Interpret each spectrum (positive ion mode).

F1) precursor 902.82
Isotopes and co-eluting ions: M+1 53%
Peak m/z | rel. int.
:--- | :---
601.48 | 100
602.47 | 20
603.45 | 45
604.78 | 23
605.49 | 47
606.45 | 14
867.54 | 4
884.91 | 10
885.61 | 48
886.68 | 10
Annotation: Tentative composition C57H108NO6+. Elutes at 3212 s. Energy setting: 35.

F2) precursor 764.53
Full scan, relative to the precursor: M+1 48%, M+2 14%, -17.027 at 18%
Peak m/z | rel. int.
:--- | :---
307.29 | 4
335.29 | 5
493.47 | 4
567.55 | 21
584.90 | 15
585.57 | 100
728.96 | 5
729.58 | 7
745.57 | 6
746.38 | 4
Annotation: Tentative composition C43H74NO10+. Another ion of the same compound would help confirm this. Elutes at 2970 s. Energy setting: 35.

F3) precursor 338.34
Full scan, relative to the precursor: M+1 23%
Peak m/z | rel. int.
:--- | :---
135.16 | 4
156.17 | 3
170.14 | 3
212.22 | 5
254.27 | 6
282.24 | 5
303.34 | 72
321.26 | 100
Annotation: Tentative composition C22H44NO+. This scan alone may not settle the call. Elutes at 2875 s. Energy setting: 35.

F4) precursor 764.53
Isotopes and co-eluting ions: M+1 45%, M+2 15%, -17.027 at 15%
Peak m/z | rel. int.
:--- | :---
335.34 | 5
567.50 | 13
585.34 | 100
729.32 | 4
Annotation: Tentative composition C43H74NO10+. Another ion of the same compound would help confirm this. Elutes at 2958 s. Energy setting: 35.

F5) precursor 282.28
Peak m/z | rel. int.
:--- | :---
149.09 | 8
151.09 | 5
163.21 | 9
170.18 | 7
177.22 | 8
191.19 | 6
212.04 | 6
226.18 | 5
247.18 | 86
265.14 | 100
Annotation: Tentative composition C18H36NO+. This scan alone may not settle the call. Elutes at 3326 s. Energy setting: 35.

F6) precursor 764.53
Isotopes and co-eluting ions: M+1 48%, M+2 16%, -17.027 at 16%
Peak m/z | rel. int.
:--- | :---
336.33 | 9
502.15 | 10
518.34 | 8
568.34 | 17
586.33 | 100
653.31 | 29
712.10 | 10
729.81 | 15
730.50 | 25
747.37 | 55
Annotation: Tentative composition C43H74NO10+. Another ion of the same compound would help confirm this. Elutes at 2956 s. Energy setting: 35.

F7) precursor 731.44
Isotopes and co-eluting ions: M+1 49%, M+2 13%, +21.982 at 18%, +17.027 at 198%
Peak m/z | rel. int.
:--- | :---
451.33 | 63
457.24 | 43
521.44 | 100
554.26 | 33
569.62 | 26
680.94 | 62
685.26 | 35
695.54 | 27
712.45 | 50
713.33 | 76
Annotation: Tentative composition C41H63O11+. Elutes at 3042 s. Energy setting: 35.

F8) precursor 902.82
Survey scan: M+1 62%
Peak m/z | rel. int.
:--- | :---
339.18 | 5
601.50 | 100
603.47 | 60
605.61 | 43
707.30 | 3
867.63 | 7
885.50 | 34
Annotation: Tentative composition C57H108NO6+. (p = 0.61). Elutes at 3197 s. Energy setting: 35.

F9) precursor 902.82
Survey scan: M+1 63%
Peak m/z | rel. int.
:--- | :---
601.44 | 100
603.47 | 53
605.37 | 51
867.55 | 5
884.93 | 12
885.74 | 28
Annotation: Tentative composition C57H108NO6+. This scan alone may not settle the call. Elutes at 3223 s. Energy setting: 35.

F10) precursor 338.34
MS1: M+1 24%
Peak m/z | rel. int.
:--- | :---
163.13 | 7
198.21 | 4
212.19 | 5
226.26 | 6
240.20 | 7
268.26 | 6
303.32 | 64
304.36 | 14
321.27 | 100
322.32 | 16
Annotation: Tentative composition C22H44NO+. This scan alone may not settle the call. Elutes at 2852 s. Energy setting: 35.

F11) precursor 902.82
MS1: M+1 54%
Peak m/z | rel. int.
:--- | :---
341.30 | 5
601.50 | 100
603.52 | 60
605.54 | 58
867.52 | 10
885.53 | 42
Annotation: Tentative composition C57H108NO6+. (p = 0.79). Elutes at 3228 s. Energy setting: 35.

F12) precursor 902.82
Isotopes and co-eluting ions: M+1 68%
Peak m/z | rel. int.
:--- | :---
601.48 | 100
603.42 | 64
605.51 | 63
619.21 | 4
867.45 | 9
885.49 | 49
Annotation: Tentative composition C57H108NO6+. Elutes at 3225 s. Energy setting: 35.

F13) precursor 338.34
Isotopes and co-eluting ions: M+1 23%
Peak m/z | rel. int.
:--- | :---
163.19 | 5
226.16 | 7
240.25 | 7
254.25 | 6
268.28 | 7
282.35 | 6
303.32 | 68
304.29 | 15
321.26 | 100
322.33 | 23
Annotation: Tentative composition C22H44NO+. This scan alone may not settle the call. Elutes at 2857 s. Energy setting: 35.

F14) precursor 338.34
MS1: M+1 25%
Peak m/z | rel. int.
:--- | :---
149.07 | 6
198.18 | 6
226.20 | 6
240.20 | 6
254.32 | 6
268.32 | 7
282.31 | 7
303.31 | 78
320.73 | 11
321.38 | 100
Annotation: Tentative composition C22H44NO+. This scan alone may not settle the call. Elutes at 2877 s. Energy setting: 35.

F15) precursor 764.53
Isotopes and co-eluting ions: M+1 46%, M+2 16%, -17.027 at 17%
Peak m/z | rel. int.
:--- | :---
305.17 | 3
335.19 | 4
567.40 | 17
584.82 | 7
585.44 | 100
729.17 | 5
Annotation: Tentative composition C43H74NO10+. Another ion of the same compound would help confirm this. (p = 0.55). Elutes at 2967 s. Energy setting: 35.

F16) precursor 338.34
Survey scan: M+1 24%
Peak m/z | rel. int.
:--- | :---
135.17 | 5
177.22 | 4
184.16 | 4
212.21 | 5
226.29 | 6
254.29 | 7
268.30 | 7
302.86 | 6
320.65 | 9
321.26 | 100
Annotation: Tentative composition C22H44NO+. This scan alone may not settle the call. Elutes at 2863 s. Energy setting: 35.

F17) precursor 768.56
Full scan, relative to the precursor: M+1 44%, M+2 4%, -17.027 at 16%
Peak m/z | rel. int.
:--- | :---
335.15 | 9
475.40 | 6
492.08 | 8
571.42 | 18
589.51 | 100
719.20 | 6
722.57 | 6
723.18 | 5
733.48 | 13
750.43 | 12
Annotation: Tentatively the lipid HexCer 37:4;O4 (C43H77NO10, [M+H]+). (p = 0.57). Elutes at 3059 s. Energy setting: 35.

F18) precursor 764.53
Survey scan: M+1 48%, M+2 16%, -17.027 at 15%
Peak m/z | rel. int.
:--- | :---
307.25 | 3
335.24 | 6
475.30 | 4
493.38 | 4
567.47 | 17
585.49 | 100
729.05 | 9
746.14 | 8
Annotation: Tentative composition C43H74NO10+. Another ion of the same compound would help confirm this. (p = 0.72). Elutes at 2961 s. Energy setting: 35.

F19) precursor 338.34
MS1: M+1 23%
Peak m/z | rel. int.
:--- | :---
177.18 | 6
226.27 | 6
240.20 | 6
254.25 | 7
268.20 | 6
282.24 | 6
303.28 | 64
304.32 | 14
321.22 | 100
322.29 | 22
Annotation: Tentative composition C22H44NO+. This scan alone may not settle the call. Elutes at 2854 s. Energy setting: 35.

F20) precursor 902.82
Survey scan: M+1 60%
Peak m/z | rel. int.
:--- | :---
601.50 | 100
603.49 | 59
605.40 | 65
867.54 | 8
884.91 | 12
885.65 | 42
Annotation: Tentative composition C57H108NO6+. Elutes at 3190 s. Energy setting: 35.

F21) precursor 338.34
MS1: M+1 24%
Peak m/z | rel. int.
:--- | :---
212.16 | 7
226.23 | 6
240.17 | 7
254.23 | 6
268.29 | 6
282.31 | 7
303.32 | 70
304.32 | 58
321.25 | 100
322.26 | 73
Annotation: Tentative composition C22H44NO+. This scan alone may not settle the call. Elutes at 2853 s. Energy setting: 35.

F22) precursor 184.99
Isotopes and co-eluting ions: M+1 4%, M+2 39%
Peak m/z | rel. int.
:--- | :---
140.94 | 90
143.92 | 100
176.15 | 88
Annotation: Reads as inorganic or metal-containing ion. (p = 0.80). Elutes at 3413 s. Energy setting: 35.

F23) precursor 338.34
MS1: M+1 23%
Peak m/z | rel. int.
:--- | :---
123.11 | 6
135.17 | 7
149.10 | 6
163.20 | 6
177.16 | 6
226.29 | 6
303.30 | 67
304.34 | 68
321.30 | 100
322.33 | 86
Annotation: Tentative composition C22H44NO+. This scan alone may not settle the call. Elutes at 2856 s. Energy setting: 35.

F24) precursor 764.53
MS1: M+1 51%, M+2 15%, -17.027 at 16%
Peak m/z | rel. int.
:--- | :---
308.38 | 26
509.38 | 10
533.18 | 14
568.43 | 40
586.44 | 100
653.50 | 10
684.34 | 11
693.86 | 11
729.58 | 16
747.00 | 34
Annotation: Tentative composition C43H74NO10+. Another ion of the same compound would help confirm this. (p = 0.54). Elutes at 2953 s. Energy setting: 35.

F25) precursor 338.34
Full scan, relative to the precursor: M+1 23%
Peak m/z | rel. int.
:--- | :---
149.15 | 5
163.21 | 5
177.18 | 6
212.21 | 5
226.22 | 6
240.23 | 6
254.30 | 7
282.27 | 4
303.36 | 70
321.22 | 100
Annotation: Tentative composition C22H44NO+. This scan alone may not settle the call. Elutes at 2871 s. Energy setting: 35.

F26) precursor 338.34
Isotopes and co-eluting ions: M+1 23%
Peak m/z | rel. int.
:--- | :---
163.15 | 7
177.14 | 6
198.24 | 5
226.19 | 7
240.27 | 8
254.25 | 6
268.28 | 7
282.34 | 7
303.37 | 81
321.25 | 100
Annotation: Tentative composition C22H44NO+. This scan alone may not settle the call. Elutes at 2868 s. Energy setting: 35.

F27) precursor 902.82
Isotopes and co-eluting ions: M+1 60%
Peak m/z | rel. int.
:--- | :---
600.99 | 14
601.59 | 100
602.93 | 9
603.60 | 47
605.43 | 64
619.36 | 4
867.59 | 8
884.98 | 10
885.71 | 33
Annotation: Tentative composition C57H108NO6+. (p = 0.71). Elutes at 3207 s. Energy setting: 35.

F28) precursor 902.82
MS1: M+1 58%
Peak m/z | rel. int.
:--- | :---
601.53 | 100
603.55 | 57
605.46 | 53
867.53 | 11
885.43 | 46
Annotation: Tentative composition C57H108NO6+. (p = 0.79). Elutes at 3219 s. Energy setting: 35.

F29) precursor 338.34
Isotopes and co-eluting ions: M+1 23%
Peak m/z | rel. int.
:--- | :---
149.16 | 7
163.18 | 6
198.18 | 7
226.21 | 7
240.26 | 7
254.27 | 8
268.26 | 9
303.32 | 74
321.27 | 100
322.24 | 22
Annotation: Tentative composition C22H44NO+. This scan alone may not settle the call. Elutes at 2860 s. Energy setting: 35.

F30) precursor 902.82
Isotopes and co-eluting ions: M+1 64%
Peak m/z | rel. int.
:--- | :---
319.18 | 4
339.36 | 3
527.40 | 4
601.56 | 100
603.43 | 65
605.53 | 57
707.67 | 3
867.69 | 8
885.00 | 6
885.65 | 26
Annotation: Tentative composition C57H108NO6+. This scan alone may not settle the call. Elutes at 3202 s. Energy setting: 35.

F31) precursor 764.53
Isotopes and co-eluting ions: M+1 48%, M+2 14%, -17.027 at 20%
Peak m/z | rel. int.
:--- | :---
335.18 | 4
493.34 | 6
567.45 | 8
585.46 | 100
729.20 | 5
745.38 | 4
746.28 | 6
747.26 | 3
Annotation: Tentative composition C43H74NO10+. Another ion of the same compound would help confirm this. (p = 0.73). Elutes at 2964 s. Energy setting: 35.

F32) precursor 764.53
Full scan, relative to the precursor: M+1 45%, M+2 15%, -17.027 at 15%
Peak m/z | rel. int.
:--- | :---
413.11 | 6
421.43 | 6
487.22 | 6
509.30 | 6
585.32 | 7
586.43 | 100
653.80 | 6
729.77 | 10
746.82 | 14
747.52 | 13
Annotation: Tentative composition C43H74NO10+. Another ion of the same compound would help confirm this. (p = 0.68). Elutes at 2959 s. Energy setting: 35.

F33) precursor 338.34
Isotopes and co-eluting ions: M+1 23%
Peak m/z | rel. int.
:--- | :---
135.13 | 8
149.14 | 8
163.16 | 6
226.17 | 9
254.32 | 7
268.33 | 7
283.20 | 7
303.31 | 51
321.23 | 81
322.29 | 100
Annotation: Tentative composition C22H44NO+. This scan alone may not settle the call. Elutes at 2859 s. Energy setting: 35.

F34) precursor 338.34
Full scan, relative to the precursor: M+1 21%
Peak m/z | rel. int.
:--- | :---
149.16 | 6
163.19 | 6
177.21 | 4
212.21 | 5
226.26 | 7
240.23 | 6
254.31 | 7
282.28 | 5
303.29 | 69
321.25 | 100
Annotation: Tentative composition C22H44NO+. This scan alone may not settle the call. Elutes at 2866 s. Energy setting: 35.

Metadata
Listed for the study as a whole: Physcomitrium patens, blank sample
MS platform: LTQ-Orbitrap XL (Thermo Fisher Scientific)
Sample: organism: Physcomitrium patens; strain: Gransden; tissue: gametophore; treatment: 18O treatment
Study: Physcomitrella patens metabolite analysis using stable isotopes
